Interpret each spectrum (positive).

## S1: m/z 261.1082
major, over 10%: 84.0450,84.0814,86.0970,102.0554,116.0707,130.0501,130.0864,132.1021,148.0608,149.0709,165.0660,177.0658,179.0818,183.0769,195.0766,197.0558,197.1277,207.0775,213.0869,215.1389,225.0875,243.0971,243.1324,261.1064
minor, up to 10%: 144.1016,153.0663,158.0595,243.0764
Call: Precursor loses H2O to 243.0971, 2 H2O to 225.0875, 3 H2O to 207.0775. Assigned ions: 243.0971 C10H15N2O5+, 195.0766 C9H11N2O3+, 86.0970 C5H12N+. Tentative composition C10H17N2O6+. Confidence 0.80. RT 23 s.

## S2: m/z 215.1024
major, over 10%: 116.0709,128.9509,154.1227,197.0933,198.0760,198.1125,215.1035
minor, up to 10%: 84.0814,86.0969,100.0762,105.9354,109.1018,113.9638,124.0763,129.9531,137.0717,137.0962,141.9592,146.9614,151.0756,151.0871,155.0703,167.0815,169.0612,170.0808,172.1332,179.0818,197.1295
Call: Precursor loses NH3 to 198.0760, H2O to 197.0933. Fragments: 198.0760 C9H12NO4+, 116.0709 C5H10NO2+. Likely formula C9H14N2O4 ([M+H]+, ion C9H15N2O4+). Confidence 0.83. RT 23 s.
Ranked candidates for C9H14N2O4 [M+H]+: NC(=O)CCC(=O)N1CCCC1C(=O)O (in silico) (0.14); 4-oxo-4-[(2-oxopiperidin-3-yl)amino]butanoic acid, O=C(O)CCC(=O)NC1CCCNC1=O (0.04); something else (0.82)

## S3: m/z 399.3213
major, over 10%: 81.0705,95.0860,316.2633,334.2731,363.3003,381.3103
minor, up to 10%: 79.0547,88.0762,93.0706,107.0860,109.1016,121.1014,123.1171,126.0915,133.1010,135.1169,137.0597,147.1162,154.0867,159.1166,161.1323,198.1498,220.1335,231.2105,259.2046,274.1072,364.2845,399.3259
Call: Precursor loses 2 H2O to 363.3003. Likely formula C22H42N2O4 ([M+H]+, ion C22H43N2O4+). Confidence 0.77. RT 270 s.

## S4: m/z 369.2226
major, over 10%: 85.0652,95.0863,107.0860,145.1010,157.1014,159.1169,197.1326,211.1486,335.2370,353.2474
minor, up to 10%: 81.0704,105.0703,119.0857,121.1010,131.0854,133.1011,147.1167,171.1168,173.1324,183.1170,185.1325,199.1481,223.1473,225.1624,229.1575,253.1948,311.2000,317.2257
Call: Small ions: 159.1169 C12H15+, 157.1014 C12H13+, 147.1167 C11H15+, 145.1010 C11H13+, 131.0854 C10H11+, 107.0860 C8H11+, 85.0652 C5H9O+, 81.0704 C6H9+. No confident formula. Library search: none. RT 278 s.

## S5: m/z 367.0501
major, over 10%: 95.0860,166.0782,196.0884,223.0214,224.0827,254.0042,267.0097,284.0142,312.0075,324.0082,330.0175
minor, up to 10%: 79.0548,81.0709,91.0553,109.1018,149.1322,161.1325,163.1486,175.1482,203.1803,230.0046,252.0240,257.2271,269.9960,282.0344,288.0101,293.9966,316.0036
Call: Small ions: 163.1486 C12H19+, 149.1322 C11H17+, 95.0860 C7H11+. No confident formula. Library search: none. RT 338 s.

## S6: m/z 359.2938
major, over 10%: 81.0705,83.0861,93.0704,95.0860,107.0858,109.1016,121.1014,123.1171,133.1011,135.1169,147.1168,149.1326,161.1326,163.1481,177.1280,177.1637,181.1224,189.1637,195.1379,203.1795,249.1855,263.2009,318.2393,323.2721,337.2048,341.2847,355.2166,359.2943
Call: Precursor loses H2O to 341.2847. [M+H-H2O]+ of C24H40O3; best candidate, uncertain: Lithocholic acid, CC(CCC(=O)O)C1CCC2C3CCC4CC(O)CCC4(C)C3CCC12C. Likely class: Steroids and steroid derivatives. Confidence 0.59. RT 376 s.
Ranked candidates for C24H40O3 [M+H-H2O]+: Lithocholic acid, CC(CCC(=O)O)C1CCC2C3CCC4CC(O)CCC4(C)C3CCC12C (0.59); CC(CCC(=O)O)C1CCC2C3CCC4CCCC(O)C4(C)C3CCC12C (0.04); 7alpha-Hydroxy-5beta-cholan-24-oic Acid, CC(CCC(=O)O)C1CCC2C3C(O)CC4CCCCC4(C)C3CCC12C (0.03); something else (0.34)

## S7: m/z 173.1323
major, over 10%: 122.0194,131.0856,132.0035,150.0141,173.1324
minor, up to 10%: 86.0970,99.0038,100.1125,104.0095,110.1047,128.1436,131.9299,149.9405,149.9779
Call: Precursor loses C3H6 to 131.0856. Tentative composition C13H17+. Possibly formed in the source. RT 403 s.

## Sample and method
Species: Mus musculus
MS platform: Q Exactive
This injection: treatment: iron-deficient diet; time: day 33; material: feces; extract: methanol-water (4:1); health: healthy; method: C18 reverse phase, ESI positive, Q Exactive, microflow
Title: 09182020 Mouse diet study microflow
